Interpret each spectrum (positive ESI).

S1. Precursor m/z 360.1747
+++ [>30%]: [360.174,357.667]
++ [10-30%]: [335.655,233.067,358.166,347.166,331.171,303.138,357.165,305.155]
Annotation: Formula: undetermined. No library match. RT 4.1 min.

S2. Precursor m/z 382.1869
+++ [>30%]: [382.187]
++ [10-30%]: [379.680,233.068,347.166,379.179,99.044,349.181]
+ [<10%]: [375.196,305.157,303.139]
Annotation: Tentative composition C19H28NO7+. The call may need more than this one scan. RT 4.1 min.

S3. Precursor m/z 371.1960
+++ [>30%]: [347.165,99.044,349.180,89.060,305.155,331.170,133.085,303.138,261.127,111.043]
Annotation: Small ions: 89.060 C4H9O2+. Commonly read as 89.060 (polyethylene glycol unit), though other structures fit. Formula: undetermined. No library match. RT 4.1 min.

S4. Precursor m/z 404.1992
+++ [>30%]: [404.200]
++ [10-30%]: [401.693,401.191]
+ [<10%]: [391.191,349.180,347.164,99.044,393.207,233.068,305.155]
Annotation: Formula: undetermined. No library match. RT 4.2 min.

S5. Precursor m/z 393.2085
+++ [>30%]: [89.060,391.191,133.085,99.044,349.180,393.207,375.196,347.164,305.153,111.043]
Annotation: Small ions: 89.060 C4H9O2+. Commonly read as 89.060 (polyethylene glycol unit), though other structures fit. Formula: undetermined. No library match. RT 4.2 min.

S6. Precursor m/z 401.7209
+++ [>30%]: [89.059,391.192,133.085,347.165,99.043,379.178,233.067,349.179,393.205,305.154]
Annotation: Small ions: 89.059 C4H9O2+. Commonly read as 89.059 (polyethylene glycol unit), though other structures fit. Formula: undetermined. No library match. RT 4.2 min.

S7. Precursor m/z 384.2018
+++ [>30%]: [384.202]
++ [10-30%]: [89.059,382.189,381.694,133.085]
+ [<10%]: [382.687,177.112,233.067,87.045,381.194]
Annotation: Small ions: 89.059 C4H9O2+, 87.045 C4H7O2+. Commonly read as 89.059 (polyethylene glycol unit), though other structures fit. Formula: undetermined. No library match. RT 4.2 min.

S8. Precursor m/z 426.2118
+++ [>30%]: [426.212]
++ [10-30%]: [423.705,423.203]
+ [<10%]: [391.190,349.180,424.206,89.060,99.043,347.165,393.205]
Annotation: Small ions: 89.060 C4H9O2+. Commonly read as 89.060 (polyethylene glycol unit), though other structures fit. Formula: undetermined. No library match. RT 4.2 min.

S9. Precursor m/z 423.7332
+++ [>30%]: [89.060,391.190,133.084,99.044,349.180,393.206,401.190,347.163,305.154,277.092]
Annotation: Small ions: 89.060 C4H9O2+. Commonly read as 89.060 (polyethylene glycol unit), though other structures fit. Formula: undetermined. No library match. RT 4.2 min.

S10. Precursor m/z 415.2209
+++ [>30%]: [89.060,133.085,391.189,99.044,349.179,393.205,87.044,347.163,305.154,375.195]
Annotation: Small ions: 89.060 C4H9O2+, 87.044 C4H7O2+. Commonly read as 89.060 (polyethylene glycol unit), though other structures fit. Formula: undetermined. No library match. RT 4.2 min.

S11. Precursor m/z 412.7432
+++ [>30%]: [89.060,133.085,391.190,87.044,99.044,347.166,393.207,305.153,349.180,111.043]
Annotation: Small ions: 89.060 C4H9O2+, 87.044 C4H7O2+. Commonly read as 89.060 (polyethylene glycol unit), though other structures fit. Formula: undetermined. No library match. RT 4.2 min.

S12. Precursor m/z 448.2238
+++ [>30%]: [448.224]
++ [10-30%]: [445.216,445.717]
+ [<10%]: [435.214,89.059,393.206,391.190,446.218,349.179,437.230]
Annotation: Small ions: 89.059 C4H9O2+. Commonly read as 89.059 (polyethylene glycol unit), though other structures fit. Formula: undetermined. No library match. RT 4.3 min.

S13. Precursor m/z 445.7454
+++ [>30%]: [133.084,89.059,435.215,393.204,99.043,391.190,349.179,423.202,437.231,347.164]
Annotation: Small ions: 89.059 C4H9O2+. Commonly read as 89.059 (polyethylene glycol unit), though other structures fit. Formula: undetermined. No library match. RT 4.3 min.

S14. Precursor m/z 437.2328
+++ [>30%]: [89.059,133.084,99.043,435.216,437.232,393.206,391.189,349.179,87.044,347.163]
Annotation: Small ions: 89.059 C4H9O2+, 87.044 C4H7O2+. Commonly read as 89.059 (polyethylene glycol unit), though other structures fit. Formula: undetermined. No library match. RT 4.3 min.

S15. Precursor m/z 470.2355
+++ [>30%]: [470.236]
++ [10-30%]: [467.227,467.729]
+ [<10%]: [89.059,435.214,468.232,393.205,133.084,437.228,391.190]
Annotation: Small ions: 89.059 C4H9O2+. Commonly read as 89.059 (polyethylene glycol unit), though other structures fit. Formula: undetermined. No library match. RT 4.3 min.

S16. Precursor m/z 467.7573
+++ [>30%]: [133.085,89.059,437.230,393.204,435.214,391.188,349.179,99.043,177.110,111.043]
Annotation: Small ions: 89.059 C4H9O2+. Commonly read as 89.059 (polyethylene glycol unit), though other structures fit. Formula: undetermined. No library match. RT 4.3 min.

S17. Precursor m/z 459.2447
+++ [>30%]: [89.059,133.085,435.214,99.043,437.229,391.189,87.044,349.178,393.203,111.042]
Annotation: Small ions: 89.059 C4H9O2+, 87.044 C4H7O2+. Commonly read as 89.059 (polyethylene glycol unit), though other structures fit. Formula: undetermined. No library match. RT 4.4 min.

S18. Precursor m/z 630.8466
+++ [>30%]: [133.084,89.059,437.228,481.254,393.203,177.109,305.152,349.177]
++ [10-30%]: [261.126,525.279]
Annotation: Small ions: 89.059 C4H9O2+. Commonly read as 89.059 (polyethylene glycol unit), though other structures fit. Formula: undetermined. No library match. RT 4.4 min.

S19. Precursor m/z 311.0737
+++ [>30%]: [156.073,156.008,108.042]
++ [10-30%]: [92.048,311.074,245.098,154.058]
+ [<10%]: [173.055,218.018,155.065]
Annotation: Small ions: 173.055 C6H9N2O4+. Candidate ion formulas, none certain: C10H11N6O6+ (82% of fragment height). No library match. RT 4.6 min.

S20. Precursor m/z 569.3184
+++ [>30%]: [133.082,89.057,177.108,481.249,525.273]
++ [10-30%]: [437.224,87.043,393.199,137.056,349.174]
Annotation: Formula: undetermined. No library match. RT 4.8 min.

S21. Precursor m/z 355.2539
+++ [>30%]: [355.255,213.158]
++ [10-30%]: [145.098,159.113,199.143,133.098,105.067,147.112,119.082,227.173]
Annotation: Small ions: 147.112 C6H15N2O2+. Formula: undetermined. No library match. RT 5.1 min.

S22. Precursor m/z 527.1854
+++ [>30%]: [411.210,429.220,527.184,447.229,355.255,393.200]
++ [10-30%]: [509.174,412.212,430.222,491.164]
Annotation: Mass differences fit H2O to 509.174, 2 H2O to 491.164, SO3 to 447.229. Formula: undetermined. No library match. RT 5.1 min.

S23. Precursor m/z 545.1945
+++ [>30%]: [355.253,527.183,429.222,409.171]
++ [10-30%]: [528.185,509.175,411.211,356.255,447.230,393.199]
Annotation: Mass differences fit H2O to 527.183, 2 H2O to 509.175. Formula: undetermined. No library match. RT 5.1 min.

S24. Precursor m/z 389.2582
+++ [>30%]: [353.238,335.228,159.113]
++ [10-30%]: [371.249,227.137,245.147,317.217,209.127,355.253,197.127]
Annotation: Mass differences fit H2O to 371.249, 2 H2O to 353.238, 3 H2O to 335.228. Formula: undetermined. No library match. RT 5.4 min.

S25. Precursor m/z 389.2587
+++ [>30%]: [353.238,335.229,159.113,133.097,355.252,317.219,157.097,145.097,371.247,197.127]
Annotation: Mass differences fit H2O to 371.247, 2 H2O to 353.238, 3 H2O to 335.229. Small ions: 145.097 C6H13N2O2+, 133.097 C5H13N2O2+. Formula: undetermined. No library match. RT 5.4 min.

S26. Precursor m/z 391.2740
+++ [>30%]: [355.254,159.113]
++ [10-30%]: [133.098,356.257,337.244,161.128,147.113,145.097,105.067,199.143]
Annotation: Mass differences fit 2 H2O to 355.254, 3 H2O to 337.244. Candidate ion formulas, none certain: C18H39N4O3S+ (77% of fragment height). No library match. RT 5.5 min.

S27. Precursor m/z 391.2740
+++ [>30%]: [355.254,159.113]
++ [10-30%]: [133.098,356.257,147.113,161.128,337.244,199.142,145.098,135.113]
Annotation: Mass differences fit 2 H2O to 355.254, 3 H2O to 337.244. Formula: undetermined. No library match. RT 5.5 min.

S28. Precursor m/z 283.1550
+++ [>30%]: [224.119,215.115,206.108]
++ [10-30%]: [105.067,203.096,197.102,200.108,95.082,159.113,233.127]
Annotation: Formula: undetermined. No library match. RT 5.5 min.

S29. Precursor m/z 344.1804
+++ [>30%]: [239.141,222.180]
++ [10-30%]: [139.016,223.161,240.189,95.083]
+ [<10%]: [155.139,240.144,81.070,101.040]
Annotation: Small ions: 101.040 C8H5+, 81.070 C6H9+. Formula: undetermined. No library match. RT 5.6 min.

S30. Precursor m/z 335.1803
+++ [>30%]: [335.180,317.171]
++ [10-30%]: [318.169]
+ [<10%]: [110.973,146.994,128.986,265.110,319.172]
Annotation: Mass differences fit H2O to 317.171. Candidate ion formulas, none certain: C14H27N2O7+ (33% of fragment height). Top candidate: [M+H]+ of C14H26N2O7. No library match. RT 5.6 min.

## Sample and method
Source: Mus musculus
Mass spectrometer: maXis
Preparation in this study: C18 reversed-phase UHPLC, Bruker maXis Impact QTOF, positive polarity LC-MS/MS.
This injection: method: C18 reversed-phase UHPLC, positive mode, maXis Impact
Data set: SEED - Role of type I and type II natural killer T (NKT) cells in NASH (Non-alcoholic steatohepatitis)
